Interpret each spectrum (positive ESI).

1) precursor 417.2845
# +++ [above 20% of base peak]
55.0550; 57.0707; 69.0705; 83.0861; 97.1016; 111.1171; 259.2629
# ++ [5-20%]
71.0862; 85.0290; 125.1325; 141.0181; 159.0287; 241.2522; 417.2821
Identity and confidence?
Assigned ions: 97.1016 C7H13+, 69.0705 C5H9+. Best ion formula, uncertain: C22H41O7+. Confidence 0.58. Retention 6.8 min.

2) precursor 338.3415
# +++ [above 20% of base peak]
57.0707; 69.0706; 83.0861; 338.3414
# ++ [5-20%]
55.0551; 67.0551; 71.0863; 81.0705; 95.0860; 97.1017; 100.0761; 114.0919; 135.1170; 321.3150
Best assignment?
Mass differences fit NH3 to 321.3150. Tentatively the lipid FA 22:1 amide (C22H43NO, [M+H]+). Confidence 0.58. Retention 14.3 min.

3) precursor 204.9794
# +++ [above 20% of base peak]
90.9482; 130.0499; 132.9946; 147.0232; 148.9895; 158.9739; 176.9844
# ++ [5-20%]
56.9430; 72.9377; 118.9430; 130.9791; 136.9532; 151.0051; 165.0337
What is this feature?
Reads as iron adduct ion (FeC5H9O5+). Confidence 0.94. Retention 2.6 min.

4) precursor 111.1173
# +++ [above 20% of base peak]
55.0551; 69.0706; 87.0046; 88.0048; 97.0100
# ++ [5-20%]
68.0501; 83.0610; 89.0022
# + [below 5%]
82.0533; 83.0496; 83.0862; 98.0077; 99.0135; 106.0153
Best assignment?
Mass differences fit C3H6 to 69.0706, C4H8 to 55.0551. Fragment formulas: 69.0706 C5H9+, 55.0551 C4H7+. The ion is C8H15+. Much of the strong signal is not assigned to this ion. Retention 5.3 min.

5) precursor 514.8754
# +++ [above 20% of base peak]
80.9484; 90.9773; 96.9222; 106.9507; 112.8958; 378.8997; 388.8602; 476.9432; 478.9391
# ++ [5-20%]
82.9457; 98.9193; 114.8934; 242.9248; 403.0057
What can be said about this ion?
Reads as inorganic or metal-containing ion. Confidence 0.80. Retention 0.8 min.

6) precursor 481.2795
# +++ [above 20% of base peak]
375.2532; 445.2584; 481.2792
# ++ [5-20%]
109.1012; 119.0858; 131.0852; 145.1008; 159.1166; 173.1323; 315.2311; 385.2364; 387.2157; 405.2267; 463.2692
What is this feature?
By mass alone: 119.0858 C9H11+, 109.1012 C8H13+. Retention 6.0 min.

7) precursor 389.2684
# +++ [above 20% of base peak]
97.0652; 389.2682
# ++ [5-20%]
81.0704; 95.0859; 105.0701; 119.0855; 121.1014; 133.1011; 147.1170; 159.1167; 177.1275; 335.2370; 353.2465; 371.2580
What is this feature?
Mass differences fit 3 H2O to 335.2370. Assigned ions: 177.1275 C12H17O+, 159.1167 C12H15+, 133.1011 C10H13+, 119.0855 C9H11+, 97.0652 C6H9O+, 81.0704 C6H9+. [M+H]+ of C24H36O4; probably 7alpha-hydroxy-3-oxochol-4-en-24-oate, CC(CCC(=O)O)C1CCC2C3C(O)CC4=CC(=O)CCC4(C)C3CCC12C or a near isomer. Confidence 0.77. Retention 8.3 min.
Candidates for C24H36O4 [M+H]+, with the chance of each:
- 42% 7alpha-hydroxy-3-oxochol-4-en-24-oate, CC(CCC(=O)O)C1CCC2C3C(O)CC4=CC(=O)CCC4(C)C3CCC12C
- 5% 6beta-Hydroxy-3-oxochol-4-en-24-oic Acid, CC(CCC(=O)O)C1CCC2C3CC(O)C4=CC(=O)CCC4(C)C3CCC12C
- 4% CC(CCC(=O)O)C1CCC2C3CCC4=CC(=O)CCC4(C)C3(O)CCC12C
- 49% none of these

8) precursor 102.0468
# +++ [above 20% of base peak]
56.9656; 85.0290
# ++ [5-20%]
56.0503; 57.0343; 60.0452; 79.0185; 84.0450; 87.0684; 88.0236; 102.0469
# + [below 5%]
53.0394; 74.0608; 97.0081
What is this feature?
No confident match or formula. Retention 4.7 min.

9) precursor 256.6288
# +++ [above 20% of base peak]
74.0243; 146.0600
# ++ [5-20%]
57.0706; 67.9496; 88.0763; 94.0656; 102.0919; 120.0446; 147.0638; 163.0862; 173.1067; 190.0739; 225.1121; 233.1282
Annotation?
Unknown. Retention 5.3 min.

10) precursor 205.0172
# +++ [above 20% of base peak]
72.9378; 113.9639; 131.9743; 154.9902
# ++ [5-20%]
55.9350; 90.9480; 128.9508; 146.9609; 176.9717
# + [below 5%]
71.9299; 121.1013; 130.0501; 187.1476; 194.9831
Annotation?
Reads as inorganic or metal-containing ion. Confidence 0.80. Retention 8.2 min.

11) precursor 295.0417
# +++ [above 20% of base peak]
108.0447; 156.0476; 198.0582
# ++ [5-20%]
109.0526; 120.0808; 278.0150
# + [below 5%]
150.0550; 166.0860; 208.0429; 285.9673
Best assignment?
Main product ions: 198.0582 C9H12NO2S+, 156.0476 C7H10NOS+, 120.0808 C8H10N+, 108.0447 C6H6NO+. Tentatively 3-(methylthio)acetaminophen sulfate, CSc1cc(NC(C)=O)ccc1OS(=O)(=O)O (C9H11NO5S2, [M+NH4]+). Confidence 0.67. Retention 5.3 min.
Candidates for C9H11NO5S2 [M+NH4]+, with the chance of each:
- 67% 3-(methylthio)acetaminophen sulfate, CSc1cc(NC(C)=O)ccc1OS(=O)(=O)O
- 33% none of these

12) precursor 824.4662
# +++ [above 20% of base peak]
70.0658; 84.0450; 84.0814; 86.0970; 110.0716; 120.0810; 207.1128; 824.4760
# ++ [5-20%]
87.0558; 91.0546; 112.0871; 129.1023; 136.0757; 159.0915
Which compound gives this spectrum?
By mass alone: 120.0810 C8H10N+, 84.0814 C5H10N+, 70.0658 C4H8N+. Commonly read as 120.0810 (phenylalanine immonium), 84.0814 (lysine or pipecolate immonium), 70.0658 (proline immonium), though other structures fit. Retention 6.2 min.

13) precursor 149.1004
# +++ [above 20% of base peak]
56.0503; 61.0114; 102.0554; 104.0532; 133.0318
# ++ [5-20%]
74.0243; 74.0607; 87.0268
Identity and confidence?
No annotation. Retention 1.3 min.

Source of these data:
Source: Homo sapiens
Study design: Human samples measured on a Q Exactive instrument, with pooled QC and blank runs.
Method: Q Exactive
Study: data grenoble-08-06-2020-blabla
